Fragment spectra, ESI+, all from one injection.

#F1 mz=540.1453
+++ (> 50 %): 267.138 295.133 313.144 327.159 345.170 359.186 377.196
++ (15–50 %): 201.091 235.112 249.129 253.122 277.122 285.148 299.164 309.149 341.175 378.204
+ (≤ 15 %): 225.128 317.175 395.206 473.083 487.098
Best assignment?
Formula candidates: C24H31NO9PS+ (score 0.55, explains 96%). The first would be C24H30NO9PS as [M+H]+. Under C24H31NO9PS+: main product ions: 487.098 C24H24O7PS+, 473.083 C23H22O7PS+, 377.196 C21H29O6+, 359.186 C21H27O5+, 345.170 C20H25O5+, 341.175 C21H25O4+, 327.159 C20H23O4+, 317.175 C19H25O4+, 313.144 C19H21O4+, 309.149 C20H21O3+, 299.164 C19H23O3+, 295.133 C19H19O3+, 285.148 C18H21O3+, 277.122 C19H17O2+, 267.138 C18H19O2+, 253.122 C17H17O2+, 235.112 C17H15O+, 225.128 C16H17O+, 201.091 C13H13O2+. Elutes at 9.4 min.

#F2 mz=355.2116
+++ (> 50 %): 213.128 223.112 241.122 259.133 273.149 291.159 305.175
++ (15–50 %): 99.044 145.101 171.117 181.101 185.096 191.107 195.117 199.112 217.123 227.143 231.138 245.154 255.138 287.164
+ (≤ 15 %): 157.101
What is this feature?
C19H31O6+; most likely C19H30O6 as [M+H]+. No structure assigned. Confidence 0.73. Elutes at 9.6 min.
Peaks:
  99.044 C5H7O2+
  145.101 C11H13+
  157.101 C12H13+
  171.117 C13H15+
  181.101 C14H13+
  185.096 C13H13O+
  191.107 C12H15O2+
  195.117 C15H15+
  223.112 C16H15O+
  227.143 C16H19O+
  241.122 C16H17O2+
  245.154 C16H21O2+
  255.138 C17H19O2+
  259.133 C16H19O3+ (C3H12O3 lost)
  273.149 C17H21O3+ (C2H10O3 lost)
  287.164 C18H23O3+ (CH8O3 lost)
  291.159 C17H23O4+ (C2H8O2 lost)
  305.175 C18H25O4+ (CH6O2 lost)

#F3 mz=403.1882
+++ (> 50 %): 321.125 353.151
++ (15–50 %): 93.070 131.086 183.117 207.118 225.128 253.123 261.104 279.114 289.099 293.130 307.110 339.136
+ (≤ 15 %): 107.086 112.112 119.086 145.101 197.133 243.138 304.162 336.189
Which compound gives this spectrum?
Fragments with one fitting formula: 145.101 C11H13+, 131.086 C10H11+, 119.086 C9H11+, 112.112 C7H14N+, 107.086 C8H11+, 93.070 C7H9+. Elutes at 9.7 min.

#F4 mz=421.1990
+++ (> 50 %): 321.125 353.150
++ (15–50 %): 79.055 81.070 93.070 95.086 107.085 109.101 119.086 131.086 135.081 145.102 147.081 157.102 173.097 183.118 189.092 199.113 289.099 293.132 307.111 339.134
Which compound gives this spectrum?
Ion formula probably C24H30NaO5+. Another ion of the same compound would help confirm this. Confidence 0.88. Elutes at 9.7 min.
Peaks:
  79.055 C6H7+
  81.070 C6H9+
  93.070 C7H9+
  95.086 C7H11+
  107.085 C8H11+
  109.101 C8H13+
  119.086 C9H11+
  131.086 C10H11+
  135.081 C9H11O+
  145.102 C11H13+
  147.081 C10H11O+
  157.102 C12H13+
  173.097 C12H13O+
  293.132 C23H17+

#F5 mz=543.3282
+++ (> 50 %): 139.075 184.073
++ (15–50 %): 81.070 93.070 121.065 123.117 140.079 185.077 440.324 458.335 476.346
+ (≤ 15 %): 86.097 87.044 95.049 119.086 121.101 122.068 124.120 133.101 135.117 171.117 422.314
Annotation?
Ion formula probably C28H49NO7P+. What was isolated is the M+1 isotope of that ion. Confidence 0.63. Elutes at 9.7 min.

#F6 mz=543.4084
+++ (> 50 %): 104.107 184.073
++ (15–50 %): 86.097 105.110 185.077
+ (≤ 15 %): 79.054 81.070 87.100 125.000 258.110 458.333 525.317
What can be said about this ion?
Fragments with one fitting formula: 104.107 C5H14NO+, 86.097 C5H12N+. Elutes at 9.8 min.

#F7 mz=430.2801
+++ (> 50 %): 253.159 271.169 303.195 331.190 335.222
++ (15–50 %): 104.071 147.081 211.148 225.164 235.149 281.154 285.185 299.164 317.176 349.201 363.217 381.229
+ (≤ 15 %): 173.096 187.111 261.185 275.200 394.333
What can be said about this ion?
Composition C22H40NO7+; not identified further. Confidence 0.97. Elutes at 10.0 min.
Peaks:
  147.081 C10H11O+
  173.096 C12H13O+
  187.111 C13H15O+
  211.148 C16H19+
  225.164 C17H21+
  235.149 C18H19+
  285.185 C19H25O2+
  299.164 C19H23O3+
  303.195 C19H27O3+
  317.176 C19H25O4+
  331.190 C20H27O4+ (C2H13NO3 lost)
  335.222 C20H31O4+ (C2H9NO3 lost)
  349.201 C20H29O5+ (C2H11NO2 lost)
  363.217 C21H31O5+ (CH9NO2 lost)

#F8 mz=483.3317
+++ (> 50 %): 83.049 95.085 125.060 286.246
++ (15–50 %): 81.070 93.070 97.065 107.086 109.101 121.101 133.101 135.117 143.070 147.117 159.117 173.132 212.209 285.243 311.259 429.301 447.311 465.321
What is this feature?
Composition C27H47O7+; not identified further. Confidence 0.99. Elutes at 10.1 min.
Peaks:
  81.070 C6H9+
  83.049 C5H7O+
  93.070 C7H9+
  95.085 C7H11+
  97.065 C6H9O+
  107.086 C8H11+
  109.101 C8H13+
  121.101 C9H13+
  125.060 C7H9O2+
  133.101 C10H13+
  135.117 C10H15+
  143.070 C7H11O3+
  147.117 C11H15+
  159.117 C12H15+
  173.132 C13H17+
  285.243 C17H33O3+
  311.259 C19H35O3+
  429.301 C27H41O4+ (3 H2O lost)
  447.311 C27H43O5+ (2 H2O lost)
  465.321 C27H45O6+ (H2O lost)

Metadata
Source given for the study: environmental samples
Mass spectrometer: Q Exactive
Sample: method: C18 reverse phase, Q Exactive, positive ESI; extract: solid phase extraction (PPL), methanol; material: dissolved organic matter from seawater (PPL extract)
Study: Lab ETNP 2017 and 2018
Tags: DOM, marine metabolomes
Accession: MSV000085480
